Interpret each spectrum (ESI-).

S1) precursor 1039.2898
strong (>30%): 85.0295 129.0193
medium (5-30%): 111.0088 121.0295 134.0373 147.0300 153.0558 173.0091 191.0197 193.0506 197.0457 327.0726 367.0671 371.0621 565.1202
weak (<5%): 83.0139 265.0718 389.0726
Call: By mass alone: 173.0091 C6H5O6-, 153.0558 C8H9O3-, 129.0193 C5H5O4-, 111.0088 C5H3O3-, 85.0295 C4H5O2-. Collision energy 27.5.

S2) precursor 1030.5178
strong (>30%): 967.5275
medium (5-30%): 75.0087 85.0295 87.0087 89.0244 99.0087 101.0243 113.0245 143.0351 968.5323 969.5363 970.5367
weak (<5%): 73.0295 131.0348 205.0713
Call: By mass alone: 143.0351 C6H7O4-, 113.0245 C5H5O3-, 101.0243 C4H5O3-, 99.0087 C4H3O3-, 89.0244 C3H5O3-, 87.0087 C3H3O3-, 85.0295 C4H5O2-, 75.0087 C2H3O3-. Collision energy 27.5.

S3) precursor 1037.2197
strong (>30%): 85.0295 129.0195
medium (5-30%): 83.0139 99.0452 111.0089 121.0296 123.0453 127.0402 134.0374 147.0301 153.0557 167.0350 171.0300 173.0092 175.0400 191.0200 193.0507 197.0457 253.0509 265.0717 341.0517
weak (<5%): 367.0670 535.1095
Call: By mass alone: 173.0092 C6H5O6-, 171.0300 C7H7O5-, 153.0557 C8H9O3-, 129.0195 C5H5O4-, 127.0402 C6H7O3-, 123.0453 C7H7O2-, 111.0089 C5H3O3-, 99.0452 C5H7O2-, 85.0295 C4H5O2-, 83.0139 C4H3O2-. Collision energy 27.5.

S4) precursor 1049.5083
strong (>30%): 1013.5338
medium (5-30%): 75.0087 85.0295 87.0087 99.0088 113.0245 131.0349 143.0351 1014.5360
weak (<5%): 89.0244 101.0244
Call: Tentative composition C51H82ClO20-. Collision energy 27.5.
Structure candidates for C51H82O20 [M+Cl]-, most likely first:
CC1CCC2(OC1)OC1CC3C4CC=C5CC(OC6OC(CO)C(OC7OC(C)C(O)C(O)C7OC7OC(C)C(O)C(O)C7O)C(OC7OC(C)C(O)C(O)C7O)C6O)CCC5(C)C4CCC3(C)C1C2C, p=0.15
CC1CCC2(OC1)OC1CC3C4CC=C5CC(OC6OC(C)C(OC7OC(C)C(O)C(O)C7O)C(OC7OC(C)C(O)C(O)C7O)C6OC6OC(CO)C(O)C(O)C6O)CCC5(C)C4CCC3(C)C1C2C, p=0.10
Pennogenin rahamnosyl chacotrioside, CC1CCC2(OC1)OC1CC3C4CC=C5CC(OC6OC(CO)C(OC7OC(C)C(OC8OC(C)C(O)C(O)C8O)C(O)C7O)C(O)C6OC6OC(C)C(O)C(O)C6O)CCC5(C)C4CCC3(C)C1C2C, p=0.08
something else, p=0.67
Assigned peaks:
1013.5338 = C51H81O20- loss of HCl
143.0351 = C6H7O4-
131.0349 = C5H7O4-
113.0245 = C5H5O3-
101.0244 = C4H5O3-
99.0088 = C4H3O3-
89.0244 = C3H5O3-
87.0087 = C3H3O3-
85.0295 = C4H5O2-
75.0087 = C2H3O3-

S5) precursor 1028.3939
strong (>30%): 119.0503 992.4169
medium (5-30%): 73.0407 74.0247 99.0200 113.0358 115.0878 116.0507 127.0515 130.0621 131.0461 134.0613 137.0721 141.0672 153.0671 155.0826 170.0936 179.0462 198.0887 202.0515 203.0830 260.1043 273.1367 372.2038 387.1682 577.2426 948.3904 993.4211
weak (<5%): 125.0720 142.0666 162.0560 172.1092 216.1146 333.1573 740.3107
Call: Mass differences fit HCl to 992.4169. By mass alone: 155.0826 C7H11N2O2-, 153.0671 C7H9N2O2-, 141.0672 C6H9N2O2-, 137.0721 C7H9N2O-, 127.0515 C5H7N2O2-, 116.0507 C8H6N-, 115.0878 C5H11N2O-, 113.0358 C4H5N2O2-, 99.0200 C3H3N2O2-, 74.0247 C2H4NO2-, 73.0407 C2H5N2O-. Collision energy 27.5.

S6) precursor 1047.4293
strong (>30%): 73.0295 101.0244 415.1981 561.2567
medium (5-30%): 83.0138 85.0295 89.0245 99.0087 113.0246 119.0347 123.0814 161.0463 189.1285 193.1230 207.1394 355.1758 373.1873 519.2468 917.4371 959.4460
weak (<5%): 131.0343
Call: Tentative composition C48H71O25-. Collision energy 27.5.
Assigned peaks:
959.4460 = C46H71O21- loss of C2O4
917.4371 = C44H69O20-
415.1981 = C20H31O9-
373.1873 = C18H29O8-
355.1758 = C18H27O7-
207.1394 = C13H19O2-
193.1230 = C12H17O2-
189.1285 = C13H17O-
161.0463 = C6H9O5-
131.0343 = C5H7O4-
123.0814 = C8H11O-
119.0347 = C4H7O4-
113.0246 = C5H5O3-
101.0244 = C4H5O3-
99.0087 = C4H3O3-
89.0245 = C3H5O3-
85.0295 = C4H5O2-
83.0138 = C4H3O2-
73.0295 = C3H5O2-

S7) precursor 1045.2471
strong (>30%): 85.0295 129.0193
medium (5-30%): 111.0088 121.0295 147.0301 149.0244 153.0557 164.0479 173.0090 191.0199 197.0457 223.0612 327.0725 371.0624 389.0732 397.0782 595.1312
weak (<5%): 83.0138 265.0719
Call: By mass alone: 173.0090 C6H5O6-, 153.0557 C8H9O3-, 129.0193 C5H5O4-, 111.0088 C5H3O3-, 85.0295 C4H5O2-. Collision energy 27.5.

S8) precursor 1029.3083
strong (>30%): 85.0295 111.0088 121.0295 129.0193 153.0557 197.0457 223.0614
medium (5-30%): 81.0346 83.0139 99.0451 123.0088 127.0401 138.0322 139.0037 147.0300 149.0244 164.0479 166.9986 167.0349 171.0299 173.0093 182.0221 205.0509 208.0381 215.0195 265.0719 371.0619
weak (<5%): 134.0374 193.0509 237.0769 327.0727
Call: Tentative composition C45H57O27-. Collision energy 27.5.
Assigned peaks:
371.0619 = C15H15O11-
327.0727 = C14H15O9-
265.0719 = C13H13O6-
237.0769 = C12H13O5-
223.0614 = C11H11O5-
215.0195 = C8H7O7-
205.0509 = C11H9O4-
197.0457 = C9H9O5-
193.0509 = C10H9O4-
182.0221 = C8H6O5-•
173.0093 = C6H5O6-
171.0299 = C7H7O5-
167.0349 = C8H7O4-
164.0479 = C9H8O3-•
153.0557 = C8H9O3-
149.0244 = C8H5O3-
147.0300 = C5H7O5-
129.0193 = C5H5O4-
127.0401 = C6H7O3-
121.0295 = C7H5O2-
111.0088 = C5H3O3-
99.0451 = C5H7O2-
85.0295 = C4H5O2-
83.0139 = C4H3O2-
81.0346 = C5H5O-

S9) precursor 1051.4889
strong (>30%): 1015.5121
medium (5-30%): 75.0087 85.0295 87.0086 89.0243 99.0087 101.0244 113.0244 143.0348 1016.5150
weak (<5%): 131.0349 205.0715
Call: Mass differences fit HCl to 1015.5121. By mass alone: 143.0348 C6H7O4-, 113.0244 C5H5O3-, 101.0244 C4H5O3-, 99.0087 C4H3O3-, 89.0243 C3H5O3-, 87.0086 C3H3O3-, 85.0295 C4H5O2-, 75.0087 C2H3O3-. Collision energy 27.5.

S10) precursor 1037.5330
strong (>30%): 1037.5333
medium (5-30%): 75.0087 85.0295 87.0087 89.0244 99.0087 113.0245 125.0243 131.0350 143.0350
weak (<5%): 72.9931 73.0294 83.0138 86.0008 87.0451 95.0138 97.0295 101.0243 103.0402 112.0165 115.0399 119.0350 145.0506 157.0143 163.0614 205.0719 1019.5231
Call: Tentatively 3-Rha(1-2)Ara(1-2)GluA-22-DDMP Soyasaponenol B (NMR), CC1=C(O)C(=O)CC(OC2CC(C)(C)CC3C4=CCC5C6(C)CCC(OC7OC(C(=O)O)C(O)C(O)C7OC7OCC(O)C(O)C7OC7OC(C)C(O)C(O)C7O)C(C)(CO)C6CCC5(C)C4(C)CCC23C)O1 or a related isomer (C53H82O20, [M-H]-). Collision energy 27.5.
Structure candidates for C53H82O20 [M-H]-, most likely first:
3-Rha(1-2)Ara(1-2)GluA-22-DDMP Soyasaponenol B (NMR), CC1=C(O)C(=O)CC(OC2CC(C)(C)CC3C4=CCC5C6(C)CCC(OC7OC(C(=O)O)C(O)C(O)C7OC7OCC(O)C(O)C7OC7OC(C)C(O)C(O)C7O)C(C)(CO)C6CCC5(C)C4(C)CCC23C)O1, p=0.16
Cc1c(CCC(C)COC2OC(CO)C(O)C(O)C2O)ccc2c1C1(C)CCC3C(CC=C4CC(OC5OC(CO)C(O)C(OC6OC(C)C(O)C(O)C6O)C5OC5OC(C)C(O)C(O)C5O)CCC43C)C1C2, p=0.06
something else, p=0.78
Assigned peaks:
1037.5333 = precursor
1019.5231 = C53H79O19- loss of H2O
205.0719 = C8H13O6-
163.0614 = C6H11O5-
157.0143 = C6H5O5-
145.0506 = C6H9O4-
143.0350 = C6H7O4-
131.0350 = C5H7O4-
125.0243 = C6H5O3-
119.0350 = C4H7O4-
115.0399 = C5H7O3-
113.0245 = C5H5O3-
103.0402 = C4H7O3-
101.0243 = C4H5O3-
99.0087 = C4H3O3-
97.0295 = C5H5O2-
95.0138 = C5H3O2-
89.0244 = C3H5O3-
87.0451 = C4H7O2-
87.0087 = C3H3O3-
85.0295 = C4H5O2-
83.0138 = C4H3O2-
75.0087 = C2H3O3-
73.0294 = C3H5O2-
72.9931 = C2HO3-

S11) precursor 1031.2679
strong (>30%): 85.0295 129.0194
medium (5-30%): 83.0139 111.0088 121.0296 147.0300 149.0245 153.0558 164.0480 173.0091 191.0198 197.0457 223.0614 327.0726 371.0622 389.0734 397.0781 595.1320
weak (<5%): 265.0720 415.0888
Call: Tentative composition C47H51O26-. Collision energy 27.5.
Assigned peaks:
595.1320 = C26H27O16-
415.0888 = C17H19O12-
397.0781 = C17H17O11-
389.0734 = C15H17O12-
371.0622 = C15H15O11-
327.0726 = C14H15O9-
265.0720 = C13H13O6-
223.0614 = C11H11O5-
197.0457 = C9H9O5-
191.0198 = C6H7O7-
173.0091 = C6H5O6-
164.0480 = C9H8O3-•
153.0558 = C8H9O3-
149.0245 = C8H5O3-
147.0300 = C5H7O5-
129.0194 = C5H5O4-
121.0296 = C7H5O2-
111.0088 = C5H3O3-
85.0295 = C4H5O2-
83.0139 = C4H3O2-

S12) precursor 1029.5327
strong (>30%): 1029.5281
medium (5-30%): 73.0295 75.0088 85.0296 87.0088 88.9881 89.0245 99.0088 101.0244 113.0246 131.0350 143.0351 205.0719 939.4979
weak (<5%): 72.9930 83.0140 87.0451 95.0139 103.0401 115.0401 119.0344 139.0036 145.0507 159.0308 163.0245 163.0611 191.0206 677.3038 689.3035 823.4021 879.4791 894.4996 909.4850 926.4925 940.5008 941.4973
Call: By mass alone: 163.0611 C6H11O5-, 145.0507 C6H9O4-, 131.0350 C5H7O4-, 115.0401 C5H7O3-, 113.0246 C5H5O3-, 103.0401 C4H7O3-, 101.0244 C4H5O3-, 99.0088 C4H3O3-, 95.0139 C5H3O2-, 89.0245 C3H5O3-, 87.0451 C4H7O2-, 87.0088 C3H3O3-, 85.0296 C4H5O2-, 83.0140 C4H3O2-, 75.0088 C2H3O3-, 73.0295 C3H5O2-, 72.9930 C2HO3-. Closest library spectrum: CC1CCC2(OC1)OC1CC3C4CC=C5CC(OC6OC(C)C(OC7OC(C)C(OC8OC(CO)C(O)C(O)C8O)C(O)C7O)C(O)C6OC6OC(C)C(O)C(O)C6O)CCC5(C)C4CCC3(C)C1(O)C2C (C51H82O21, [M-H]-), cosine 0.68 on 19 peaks; too weak to name it. Collision energy 27.5.

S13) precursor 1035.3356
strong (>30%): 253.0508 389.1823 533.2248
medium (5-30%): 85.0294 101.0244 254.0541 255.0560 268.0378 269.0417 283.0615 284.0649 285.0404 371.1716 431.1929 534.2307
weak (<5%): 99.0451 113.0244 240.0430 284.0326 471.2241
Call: By mass alone: 101.0244 C4H5O3-, 85.0294 C4H5O2-. Collision energy 27.5.

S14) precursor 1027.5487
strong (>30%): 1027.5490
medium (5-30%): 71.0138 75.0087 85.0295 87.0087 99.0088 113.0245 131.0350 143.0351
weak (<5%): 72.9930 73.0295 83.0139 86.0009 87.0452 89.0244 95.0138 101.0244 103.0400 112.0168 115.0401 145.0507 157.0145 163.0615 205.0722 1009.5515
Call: Ion C52H83O20-, likely [M-H]- of C52H84O20; structure open. Collision energy 27.5.
Assigned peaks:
1027.5490 = precursor
205.0722 = C8H13O6-
163.0615 = C6H11O5-
157.0145 = C6H5O5-
145.0507 = C6H9O4-
143.0351 = C6H7O4-
131.0350 = C5H7O4-
115.0401 = C5H7O3-
113.0245 = C5H5O3-
103.0400 = C4H7O3-
101.0244 = C4H5O3-
99.0088 = C4H3O3-
95.0138 = C5H3O2-
89.0244 = C3H5O3-
87.0452 = C4H7O2-
87.0087 = C3H3O3-
85.0295 = C4H5O2-
83.0139 = C4H3O2-
75.0087 = C2H3O3-
73.0295 = C3H5O2-
72.9930 = C2HO3-
71.0138 = C3H3O2-

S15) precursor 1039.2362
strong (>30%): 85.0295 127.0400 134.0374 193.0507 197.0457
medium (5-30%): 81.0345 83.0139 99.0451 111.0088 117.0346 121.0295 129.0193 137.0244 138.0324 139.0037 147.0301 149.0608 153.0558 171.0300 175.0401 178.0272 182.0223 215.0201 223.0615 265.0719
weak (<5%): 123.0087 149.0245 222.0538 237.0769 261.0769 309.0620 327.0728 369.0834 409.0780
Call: Tentative composition C48H47O26-. Collision energy 27.5.
Assigned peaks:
409.0780 = C18H17O11-
369.0834 = C16H17O10-
327.0728 = C14H15O9-
309.0620 = C14H13O8-
265.0719 = C13H13O6-
261.0769 = C14H13O5-
237.0769 = C12H13O5-
223.0615 = C11H11O5-
215.0201 = C8H7O7-
197.0457 = C9H9O5-
193.0507 = C10H9O4-
178.0272 = C9H6O4-•
175.0401 = C10H7O3-
171.0300 = C7H7O5-
153.0558 = C8H9O3-
149.0608 = C9H9O2-
149.0245 = C8H5O3-
147.0301 = C5H7O5-
137.0244 = C7H5O3-
134.0374 = C8H6O2-•
129.0193 = C5H5O4-
127.0400 = C6H7O3-
121.0295 = C7H5O2-
117.0346 = C8H5O-
111.0088 = C5H3O3-
99.0451 = C5H7O2-
85.0295 = C4H5O2-
83.0139 = C4H3O2-
81.0345 = C5H5O-

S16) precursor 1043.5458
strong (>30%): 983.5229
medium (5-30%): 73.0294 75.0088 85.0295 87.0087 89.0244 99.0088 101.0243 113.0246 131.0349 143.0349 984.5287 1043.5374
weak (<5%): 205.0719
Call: Tentative composition C52H83O21-. Collision energy 27.5.
Structure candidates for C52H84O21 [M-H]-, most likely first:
Jujuboside B, CC(C)=CC1CC(C)(O)C2C3CCC4C5(C)CCC(OC6OCC(O)C(OC7OC(CO)C(O)C(O)C7OC7OCC(O)C(O)C7O)C6OC6OC(C)C(O)C(O)C6O)C(C)(C)C5CCC4(C)C34COC2(C4)O1, p=0.10
something else, p=0.90
Assigned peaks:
1043.5374 = precursor
983.5229 = C50H79O19- loss of C2H4O2
205.0719 = C8H13O6-
143.0349 = C6H7O4-
131.0349 = C5H7O4-
113.0246 = C5H5O3-
101.0243 = C4H5O3-
99.0088 = C4H3O3-
89.0244 = C3H5O3-
87.0087 = C3H3O3-
85.0295 = C4H5O2-
75.0088 = C2H3O3-
73.0294 = C3H5O2-

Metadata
Organism listed for the study: Glycine max
Acquired on: Q Exactive
Project: Reference metabolome of Glycine max, several tissues, redundant spectra removed
